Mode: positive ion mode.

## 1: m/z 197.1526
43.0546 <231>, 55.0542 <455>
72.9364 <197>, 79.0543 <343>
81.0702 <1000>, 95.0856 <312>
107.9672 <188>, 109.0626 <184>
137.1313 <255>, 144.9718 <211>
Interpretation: Ion formula probably C12H21O2+.
Fragment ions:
  137.1313: C10H17+ loss of C2H4O2
  95.0856: C7H11+ loss of C5H10O2
  81.0702: C6H9+ loss of C6H12O2
  79.0543: C6H7+ loss of C6H14O2
  55.0542: C4H7+ loss of C8H14O2
  43.0546: C3H7+ loss of C9H14O2

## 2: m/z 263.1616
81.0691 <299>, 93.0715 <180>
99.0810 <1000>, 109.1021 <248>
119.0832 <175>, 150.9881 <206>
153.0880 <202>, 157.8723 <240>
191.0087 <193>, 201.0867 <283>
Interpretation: Formula candidates: C11H23N2O5+ (46% of fragment height). Small ions: 109.1021 C8H13+, 99.0810 C6H11O+.

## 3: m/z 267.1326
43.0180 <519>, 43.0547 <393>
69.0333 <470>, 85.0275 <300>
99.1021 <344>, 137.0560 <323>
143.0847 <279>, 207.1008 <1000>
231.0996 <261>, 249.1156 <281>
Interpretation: Ion formula probably C11H20N2NaO4+. The call may need more than this one scan.

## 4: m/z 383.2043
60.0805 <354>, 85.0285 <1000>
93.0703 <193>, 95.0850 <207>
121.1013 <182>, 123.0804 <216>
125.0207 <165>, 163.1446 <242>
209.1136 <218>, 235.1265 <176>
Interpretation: Small ions: 121.1013 C9H13+, 95.0850 C7H11+, 93.0703 C7H9+, 85.0285 C4H5O2+, 60.0805 C3H10N+. Commonly read as 85.0285 (the acylcarnitine marker), though other structures fit.

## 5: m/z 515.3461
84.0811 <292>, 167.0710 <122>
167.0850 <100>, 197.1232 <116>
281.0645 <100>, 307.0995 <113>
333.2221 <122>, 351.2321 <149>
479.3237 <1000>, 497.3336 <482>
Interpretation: Losses from the precursor: H2O to 497.3336, 2 H2O to 479.3237. Small ions: 84.0811 C5H10N+. Commonly read as 84.0811 (lysine or pipecolate immonium), though other structures fit.

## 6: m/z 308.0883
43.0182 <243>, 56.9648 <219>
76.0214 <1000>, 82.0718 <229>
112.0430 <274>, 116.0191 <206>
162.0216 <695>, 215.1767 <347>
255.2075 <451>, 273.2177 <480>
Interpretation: Small ions: 43.0182 C2H3O+.

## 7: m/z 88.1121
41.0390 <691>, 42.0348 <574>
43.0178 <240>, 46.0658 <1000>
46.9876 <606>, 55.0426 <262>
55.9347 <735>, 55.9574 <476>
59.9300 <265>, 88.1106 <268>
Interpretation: Likely formula C5H13N ([M+H]+, ion C5H14N+). Much of the strong signal is not assigned to this ion.

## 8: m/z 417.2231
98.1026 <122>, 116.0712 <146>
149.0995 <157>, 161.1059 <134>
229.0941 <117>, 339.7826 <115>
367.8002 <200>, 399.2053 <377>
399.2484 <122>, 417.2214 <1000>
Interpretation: Small ions: 116.0712 C5H10NO2+.

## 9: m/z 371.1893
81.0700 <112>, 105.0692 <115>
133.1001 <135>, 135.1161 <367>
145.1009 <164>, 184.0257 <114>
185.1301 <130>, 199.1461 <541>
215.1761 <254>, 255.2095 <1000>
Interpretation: Ion formula probably C19H31O5S+. Much of the strong signal is not assigned to this ion.

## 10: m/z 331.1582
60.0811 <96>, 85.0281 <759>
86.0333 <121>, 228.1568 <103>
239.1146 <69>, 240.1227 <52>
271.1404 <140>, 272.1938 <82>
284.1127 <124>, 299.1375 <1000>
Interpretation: Small ions: 85.0281 C4H5O2+, 60.0811 C3H10N+. Commonly read as 85.0281 (the acylcarnitine marker), though other structures fit.

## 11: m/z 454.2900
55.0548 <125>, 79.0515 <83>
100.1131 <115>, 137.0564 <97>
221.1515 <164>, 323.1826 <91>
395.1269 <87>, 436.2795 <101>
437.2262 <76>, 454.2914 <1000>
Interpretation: Formula candidates: C23H40N3O6+ (50% of fragment height). Losses from the precursor: H2O to 436.2795. Small ions: 100.1131 C6H14N+, 55.0548 C4H7+.

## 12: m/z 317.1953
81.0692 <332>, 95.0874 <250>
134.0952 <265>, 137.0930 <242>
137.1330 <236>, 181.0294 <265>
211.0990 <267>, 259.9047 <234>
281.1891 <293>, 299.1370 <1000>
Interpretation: Losses from the precursor: C6H12O6 to 137.1330. Small ions: 137.1330 C10H17+, 81.0692 C6H9+.

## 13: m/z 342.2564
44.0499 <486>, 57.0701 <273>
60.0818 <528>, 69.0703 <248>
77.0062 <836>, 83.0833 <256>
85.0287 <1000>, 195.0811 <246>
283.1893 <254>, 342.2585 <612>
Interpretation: Small ions: 85.0287 C4H5O2+, 69.0703 C5H9+, 60.0818 C3H10N+, 57.0701 C4H9+, 44.0499 C2H6N+. Commonly read as 85.0287 (the acylcarnitine marker), though other structures fit.

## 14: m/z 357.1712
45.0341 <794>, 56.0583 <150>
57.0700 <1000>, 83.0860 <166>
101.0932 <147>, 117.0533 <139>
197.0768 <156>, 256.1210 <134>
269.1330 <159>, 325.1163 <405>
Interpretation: Small ions: 117.0533 C5H9O3+, 83.0860 C6H11+, 57.0700 C4H9+, 45.0341 C2H5O+.

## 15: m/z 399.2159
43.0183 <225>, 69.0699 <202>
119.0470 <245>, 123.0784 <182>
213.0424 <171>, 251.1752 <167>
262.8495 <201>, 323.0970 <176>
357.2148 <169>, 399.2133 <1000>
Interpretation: Small ions: 69.0699 C5H9+, 43.0183 C2H3O+.

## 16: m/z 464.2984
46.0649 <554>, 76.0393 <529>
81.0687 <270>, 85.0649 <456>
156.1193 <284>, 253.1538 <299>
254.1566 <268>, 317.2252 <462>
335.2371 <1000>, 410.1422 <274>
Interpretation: Small ions: 76.0393 C2H6NO2+, 46.0649 C2H8N+.

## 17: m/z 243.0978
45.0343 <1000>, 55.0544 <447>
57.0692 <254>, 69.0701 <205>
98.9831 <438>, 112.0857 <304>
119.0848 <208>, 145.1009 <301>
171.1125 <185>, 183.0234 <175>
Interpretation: Small ions: 145.1009 C11H13+, 69.0701 C5H9+, 57.0692 C4H9+, 55.0544 C4H7+, 45.0343 C2H5O+.

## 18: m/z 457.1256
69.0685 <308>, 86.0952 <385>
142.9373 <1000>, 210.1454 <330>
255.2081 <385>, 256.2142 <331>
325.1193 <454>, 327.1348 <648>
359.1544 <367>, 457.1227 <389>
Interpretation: Small ions: 86.0952 C5H12N+. Commonly read as 86.0952 (leucine or isoleucine immonium), though other structures fit.

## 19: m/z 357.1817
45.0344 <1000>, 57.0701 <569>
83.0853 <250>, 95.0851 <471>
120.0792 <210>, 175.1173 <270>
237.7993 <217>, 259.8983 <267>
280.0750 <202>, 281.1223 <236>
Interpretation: Small ions: 95.0851 C7H11+, 83.0853 C6H11+, 57.0701 C4H9+, 45.0344 C2H5O+.

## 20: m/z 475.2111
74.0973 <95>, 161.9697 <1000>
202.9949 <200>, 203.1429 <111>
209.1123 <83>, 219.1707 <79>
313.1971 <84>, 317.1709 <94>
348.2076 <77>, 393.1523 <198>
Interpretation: Small ions: 74.0973 C4H12N+.

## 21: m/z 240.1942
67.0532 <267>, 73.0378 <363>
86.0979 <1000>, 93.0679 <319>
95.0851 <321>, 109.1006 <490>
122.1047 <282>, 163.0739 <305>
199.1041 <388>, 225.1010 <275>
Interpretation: Small ions: 109.1006 C8H13+, 95.0851 C7H11+.

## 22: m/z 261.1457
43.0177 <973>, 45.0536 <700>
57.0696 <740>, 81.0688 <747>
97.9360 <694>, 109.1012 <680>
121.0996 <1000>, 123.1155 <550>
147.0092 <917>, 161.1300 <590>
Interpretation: Ion formula probably C14H22NaO3+.

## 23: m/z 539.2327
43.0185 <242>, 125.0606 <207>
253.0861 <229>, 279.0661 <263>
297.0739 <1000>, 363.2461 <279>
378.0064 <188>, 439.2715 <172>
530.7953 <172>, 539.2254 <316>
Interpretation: Small ions: 125.0606 C7H9O2+, 43.0185 C2H3O+.

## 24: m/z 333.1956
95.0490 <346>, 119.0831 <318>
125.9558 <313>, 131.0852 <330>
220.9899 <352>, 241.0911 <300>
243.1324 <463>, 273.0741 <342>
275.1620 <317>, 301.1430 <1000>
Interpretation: Small ions: 131.0852 C10H11+.

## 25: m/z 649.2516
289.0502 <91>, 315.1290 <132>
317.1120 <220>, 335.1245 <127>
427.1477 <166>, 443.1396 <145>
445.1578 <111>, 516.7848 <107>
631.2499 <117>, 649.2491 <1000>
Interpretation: No annotation.

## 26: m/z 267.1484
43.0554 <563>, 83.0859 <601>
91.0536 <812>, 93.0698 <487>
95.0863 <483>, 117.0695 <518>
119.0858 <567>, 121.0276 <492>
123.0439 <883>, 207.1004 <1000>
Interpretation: Small ions: 119.0858 C9H11+, 117.0695 C9H9+, 95.0863 C7H11+, 93.0698 C7H9+, 91.0536 C7H7+, 83.0859 C6H11+. Commonly read as 91.0536 (benzyl or tropylium), though other structures fit.

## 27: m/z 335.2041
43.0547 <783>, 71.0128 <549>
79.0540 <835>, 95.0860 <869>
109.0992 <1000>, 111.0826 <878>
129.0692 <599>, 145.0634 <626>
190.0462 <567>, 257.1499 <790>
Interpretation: Small ions: 129.0692 C10H9+, 95.0860 C7H11+, 79.0540 C6H7+, 71.0128 C3H3O2+, 43.0547 C3H7+.

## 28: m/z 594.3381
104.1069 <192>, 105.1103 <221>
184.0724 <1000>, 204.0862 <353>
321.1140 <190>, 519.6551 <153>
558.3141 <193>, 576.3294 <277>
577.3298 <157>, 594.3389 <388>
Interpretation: Losses from the precursor: H2O to 576.3294, 2 H2O to 558.3141. Small ions: 104.1069 C5H14NO+. Commonly read as 104.1069 (choline), though other structures fit.

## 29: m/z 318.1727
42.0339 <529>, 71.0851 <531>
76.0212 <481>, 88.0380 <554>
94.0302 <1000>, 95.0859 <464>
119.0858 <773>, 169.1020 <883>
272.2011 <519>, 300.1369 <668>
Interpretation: Small ions: 169.1020 C13H13+, 119.0858 C9H11+, 95.0859 C7H11+, 88.0380 C3H6NO2+, 71.0851 C5H11+, 42.0339 C2H4N+.

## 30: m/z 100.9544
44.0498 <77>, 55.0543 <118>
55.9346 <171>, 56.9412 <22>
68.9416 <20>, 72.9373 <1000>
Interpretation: Not annotated.

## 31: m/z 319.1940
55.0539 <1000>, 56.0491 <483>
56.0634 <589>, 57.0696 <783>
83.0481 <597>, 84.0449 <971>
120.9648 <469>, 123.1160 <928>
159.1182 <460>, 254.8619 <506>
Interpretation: Small ions: 84.0449 C4H6NO+, 57.0696 C4H9+, 56.0491 C3H6N+, 55.0539 C4H7+. Commonly read as 84.0449 (glutamate or glutamine fragment), though other structures fit.

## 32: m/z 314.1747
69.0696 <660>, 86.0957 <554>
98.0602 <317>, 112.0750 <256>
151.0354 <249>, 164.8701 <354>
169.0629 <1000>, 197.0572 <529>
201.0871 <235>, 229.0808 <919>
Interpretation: Ion formula probably C19H24NO3+. Much of the strong signal is not assigned to this ion.

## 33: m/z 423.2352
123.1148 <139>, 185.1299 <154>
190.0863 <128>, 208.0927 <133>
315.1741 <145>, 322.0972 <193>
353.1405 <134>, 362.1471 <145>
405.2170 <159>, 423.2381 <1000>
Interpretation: Unassigned.

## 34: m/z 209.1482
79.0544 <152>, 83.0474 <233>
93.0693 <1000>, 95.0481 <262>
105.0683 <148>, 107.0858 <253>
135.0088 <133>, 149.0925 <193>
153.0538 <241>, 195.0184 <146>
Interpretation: No confident match or formula.

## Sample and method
Sample origin: Homo sapiens
Instrument: 6545 Q-TOF LC/MS
Study: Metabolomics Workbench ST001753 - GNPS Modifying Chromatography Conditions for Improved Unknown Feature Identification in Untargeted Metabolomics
Keywords: GNPS
MassIVE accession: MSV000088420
